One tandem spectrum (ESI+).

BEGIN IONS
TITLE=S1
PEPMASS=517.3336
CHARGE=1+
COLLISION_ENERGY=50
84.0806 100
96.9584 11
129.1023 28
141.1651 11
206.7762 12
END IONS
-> Ion formula C23H45N6O7+; adduct and structure open. Likely class: Polypeptides. This scan alone may not settle the call. Confidence 0.98. Retention time: 991 s.
Peaks: 129.1023: C6H13N2O+; 84.0806: C5H10N+

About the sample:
Mass spectrometer: Thermo Orbitrap Exploris 240
Run type: pooled QC
Run details: material: Bacterial cells
Study: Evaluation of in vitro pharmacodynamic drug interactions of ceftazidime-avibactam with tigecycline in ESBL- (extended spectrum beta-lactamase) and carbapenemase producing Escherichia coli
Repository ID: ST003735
